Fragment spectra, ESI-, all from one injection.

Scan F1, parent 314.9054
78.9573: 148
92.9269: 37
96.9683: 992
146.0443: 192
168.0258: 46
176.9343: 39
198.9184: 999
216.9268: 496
Reads as inorganic or metal-containing ion. It comes off at 76 s. Collision energy 30.

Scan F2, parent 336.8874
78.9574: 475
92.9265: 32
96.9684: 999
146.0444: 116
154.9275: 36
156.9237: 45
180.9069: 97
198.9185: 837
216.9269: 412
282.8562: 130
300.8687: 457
Reads as inorganic or metal-containing ion. It comes off at 76 s. Collision energy 30.

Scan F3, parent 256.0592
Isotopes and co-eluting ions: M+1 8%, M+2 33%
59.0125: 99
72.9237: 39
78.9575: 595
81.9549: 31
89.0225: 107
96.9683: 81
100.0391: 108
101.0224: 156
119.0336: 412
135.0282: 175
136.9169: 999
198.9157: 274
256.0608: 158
Ion formula probably C8H15ClNO6-. Much of the strong signal is not assigned to this ion. It comes off at 76 s. Collision energy 30.

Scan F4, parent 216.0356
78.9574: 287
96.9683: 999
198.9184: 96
Reads as inorganic or metal-containing ion. It comes off at 77 s. Collision energy 30.

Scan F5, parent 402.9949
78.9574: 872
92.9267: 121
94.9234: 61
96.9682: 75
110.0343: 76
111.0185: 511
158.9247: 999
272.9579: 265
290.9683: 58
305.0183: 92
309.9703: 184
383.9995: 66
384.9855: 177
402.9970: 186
Ion formula C9H13N2O12P2-; adduct and structure open. Likely class: Pyrimidine nucleotides. It comes off at 77 s. Collision energy 30.

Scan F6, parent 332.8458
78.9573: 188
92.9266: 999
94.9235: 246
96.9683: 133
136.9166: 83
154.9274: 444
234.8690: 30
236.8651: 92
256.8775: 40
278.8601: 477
Reads as inorganic or metal-containing ion. It comes off at 77 s. Collision energy 30.

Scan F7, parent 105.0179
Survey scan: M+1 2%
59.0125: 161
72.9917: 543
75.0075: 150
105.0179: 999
Losses from the precursor: CH2O to 75.0075, CH4O to 72.9917, CH2O2 to 59.0125. Ion formula probably C3H5O4-. It comes off at 77 s. Collision energy 30.

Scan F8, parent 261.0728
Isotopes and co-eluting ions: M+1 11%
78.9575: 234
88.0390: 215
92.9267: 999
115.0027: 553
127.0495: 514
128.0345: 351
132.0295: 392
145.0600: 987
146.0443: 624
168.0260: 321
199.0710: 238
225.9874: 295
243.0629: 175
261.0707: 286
Losses from the precursor: C5H7NO3 to 132.0295. C9H13N2O7-; most likely C9H14N2O7 as [M-H]-. No structure assigned. Likely class: Carboxylic acids and derivatives. It comes off at 78 s. Collision energy 30.
Candidates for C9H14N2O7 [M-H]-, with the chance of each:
NC(CCC(=O)O)C(=O)NC(CC(=O)O)C(=O)O, p=0.16
Glutamylaspartate, NC(CCC(=O)NC(CC(=O)O)C(=O)O)C(=O)O, p=0.09
Asp-Glu, NC(CC(=O)O)C(=O)NC(CCC(=O)O)C(=O)O, p=0.06
other, p=0.69

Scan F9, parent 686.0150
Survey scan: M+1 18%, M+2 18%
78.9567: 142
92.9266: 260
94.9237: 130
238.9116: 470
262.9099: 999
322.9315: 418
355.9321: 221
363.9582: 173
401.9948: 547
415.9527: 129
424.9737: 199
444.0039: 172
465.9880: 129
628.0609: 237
Reads as inorganic or metal-containing ion. It comes off at 78 s. Collision energy 30.

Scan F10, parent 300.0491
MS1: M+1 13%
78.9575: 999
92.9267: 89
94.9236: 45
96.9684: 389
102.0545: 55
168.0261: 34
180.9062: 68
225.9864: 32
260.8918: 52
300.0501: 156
Losses from the precursor: C8H13NO5 to 96.9684. No confident formula. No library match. It comes off at 78 s. Collision energy 30.

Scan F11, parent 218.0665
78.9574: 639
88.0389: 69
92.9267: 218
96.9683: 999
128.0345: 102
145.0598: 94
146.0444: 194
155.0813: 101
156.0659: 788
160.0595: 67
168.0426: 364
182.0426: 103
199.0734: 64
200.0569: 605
Losses from the precursor: 2 H2O to 182.0426. No confident formula. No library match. It comes off at 79 s. Collision energy 30.

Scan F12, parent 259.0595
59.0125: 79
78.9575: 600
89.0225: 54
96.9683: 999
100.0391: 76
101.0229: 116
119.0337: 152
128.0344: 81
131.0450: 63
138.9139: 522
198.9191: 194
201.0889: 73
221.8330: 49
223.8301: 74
No confident formula. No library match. It comes off at 80 s. Collision energy 30.

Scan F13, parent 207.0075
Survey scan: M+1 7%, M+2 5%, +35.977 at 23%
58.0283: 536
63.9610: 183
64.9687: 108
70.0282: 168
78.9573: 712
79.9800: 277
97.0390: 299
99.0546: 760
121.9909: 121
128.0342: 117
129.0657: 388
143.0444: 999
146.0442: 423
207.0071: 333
C5H7N2O5S-; most likely C5H8N2O5S as [M-H]-. No structure assigned. Likely class: Carboxylic acids and derivatives. It comes off at 80 s. Collision energy 30.

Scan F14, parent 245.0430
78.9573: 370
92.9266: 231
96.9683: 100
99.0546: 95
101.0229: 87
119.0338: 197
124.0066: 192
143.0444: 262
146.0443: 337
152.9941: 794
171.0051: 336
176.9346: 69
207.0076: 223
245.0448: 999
No confident formula. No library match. It comes off at 80 s. Collision energy 30.

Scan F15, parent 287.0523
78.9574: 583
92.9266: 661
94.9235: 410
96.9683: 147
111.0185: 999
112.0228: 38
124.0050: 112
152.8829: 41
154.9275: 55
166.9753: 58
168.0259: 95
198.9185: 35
Reads as inorganic or metal-containing ion. The spectrum may be mixed. It comes off at 80 s. Collision energy 30.

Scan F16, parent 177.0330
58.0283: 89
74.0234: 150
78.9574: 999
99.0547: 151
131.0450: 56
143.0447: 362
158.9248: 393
Losses from the precursor: H2S to 143.0447. Ion formula C5H9N2O3S-; adduct and structure open. Much of the strong signal is not assigned to this ion. It comes off at 80 s. Collision energy 30.

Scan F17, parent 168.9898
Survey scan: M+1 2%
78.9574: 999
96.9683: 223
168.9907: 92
[M-H]- of C3H7O6P, probably Glyceraldehyde 3-phosphate, O=CC(O)COP(=O)(O)O. It comes off at 81 s. Collision energy 30.
Candidates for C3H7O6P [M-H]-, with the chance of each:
Glyceraldehyde 3-phosphate, O=CC(O)COP(=O)(O)O, p=0.74
other, p=0.26

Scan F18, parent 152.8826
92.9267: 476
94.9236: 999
Reads as inorganic or metal-containing ion. A better scan would help confirm this. It comes off at 81 s. Collision energy 30.

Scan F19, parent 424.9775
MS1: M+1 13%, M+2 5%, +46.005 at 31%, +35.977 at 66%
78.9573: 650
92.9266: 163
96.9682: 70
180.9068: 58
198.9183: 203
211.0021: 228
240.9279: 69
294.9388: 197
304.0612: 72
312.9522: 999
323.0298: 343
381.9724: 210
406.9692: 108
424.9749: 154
Reads as inorganic or metal-containing ion. A better scan would help confirm this. It comes off at 82 s. Collision energy 30.

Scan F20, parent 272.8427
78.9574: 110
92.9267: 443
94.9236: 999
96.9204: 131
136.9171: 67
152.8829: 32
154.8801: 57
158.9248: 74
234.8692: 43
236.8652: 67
Reads as inorganic or metal-containing ion. It comes off at 83 s. Collision energy 30.

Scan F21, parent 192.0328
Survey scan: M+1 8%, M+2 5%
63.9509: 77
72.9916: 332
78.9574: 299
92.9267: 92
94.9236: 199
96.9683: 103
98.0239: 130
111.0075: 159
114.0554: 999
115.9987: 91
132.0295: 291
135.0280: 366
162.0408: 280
No confident formula. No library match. It comes off at 83 s. Collision energy 30.

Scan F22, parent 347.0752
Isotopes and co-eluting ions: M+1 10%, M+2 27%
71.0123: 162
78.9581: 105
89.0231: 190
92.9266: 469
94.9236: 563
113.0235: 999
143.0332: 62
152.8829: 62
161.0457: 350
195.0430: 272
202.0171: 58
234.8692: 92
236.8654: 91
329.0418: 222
No confident formula. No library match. It comes off at 83 s. Collision energy 30.

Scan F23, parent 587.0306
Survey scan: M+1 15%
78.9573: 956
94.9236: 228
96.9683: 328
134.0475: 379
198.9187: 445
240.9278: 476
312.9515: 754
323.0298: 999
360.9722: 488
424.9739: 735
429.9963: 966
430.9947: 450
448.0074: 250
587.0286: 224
Losses from the precursor: C6H10O5 to 424.9739. Likely Uridine diphosphate glucose, O=c1nc(O)ccn1C1OC(COP(=O)(O)OP(=O)(O)OC2OC(CO)C(O)C(O)C2O)C(O)C1O or a close isomer (C15H24N2O17P2, [M+Na-2H]-). Likely class: Pyrimidine nucleotides. This ion alone may not settle the call. It comes off at 84 s. Collision energy 30.

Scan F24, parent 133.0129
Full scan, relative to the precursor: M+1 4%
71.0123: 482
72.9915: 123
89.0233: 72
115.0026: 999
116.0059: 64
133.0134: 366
Losses from the precursor: C2H4O2 to 72.9915. No confident formula. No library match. It comes off at 85 s. Collision energy 30.

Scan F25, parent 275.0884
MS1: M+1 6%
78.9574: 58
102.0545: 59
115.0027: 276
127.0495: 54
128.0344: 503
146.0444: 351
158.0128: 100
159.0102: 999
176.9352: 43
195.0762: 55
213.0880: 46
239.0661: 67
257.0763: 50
Losses from the precursor: C5H7NO3 to 146.0444. Ion formula C10H15N2O7-; adduct and structure open. Likely class: Carboxylic acids and derivatives. It comes off at 86 s. Collision energy 30.

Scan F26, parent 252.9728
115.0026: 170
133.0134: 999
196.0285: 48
C4H7NaO9P-; most likely C4H9O9P as [M+Na-2H]-. No structure assigned. This ion alone may not settle the call. It comes off at 88 s. Collision energy 30.

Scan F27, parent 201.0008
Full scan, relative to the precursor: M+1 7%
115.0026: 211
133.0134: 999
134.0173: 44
Ion formula probably C5H6NaO7-. This ion alone may not settle the call. It comes off at 89 s. Collision energy 30.

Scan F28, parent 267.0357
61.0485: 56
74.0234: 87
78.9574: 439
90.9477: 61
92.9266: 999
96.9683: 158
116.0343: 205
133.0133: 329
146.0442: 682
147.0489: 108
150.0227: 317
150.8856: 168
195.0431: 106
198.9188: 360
Ion formula C8H11O10-; adduct and structure open. Much of the strong signal is not assigned to this ion. It comes off at 89 s. Collision energy 30.

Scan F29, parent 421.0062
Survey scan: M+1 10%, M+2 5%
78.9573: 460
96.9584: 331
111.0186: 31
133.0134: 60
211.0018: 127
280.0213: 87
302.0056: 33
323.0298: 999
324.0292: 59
Ion formula probably C9H15N2O13P2-. This ion alone may not settle the call. It comes off at 89 s. Collision energy 30.

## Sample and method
Organism or sample type: Homo sapiens
Acquired on: Agilent 6545 QTOF
Strain: MDA-MB-231
Extract: 80% methanol
Material: breast cancer cells
Genotype: control (empty vector)
Sample: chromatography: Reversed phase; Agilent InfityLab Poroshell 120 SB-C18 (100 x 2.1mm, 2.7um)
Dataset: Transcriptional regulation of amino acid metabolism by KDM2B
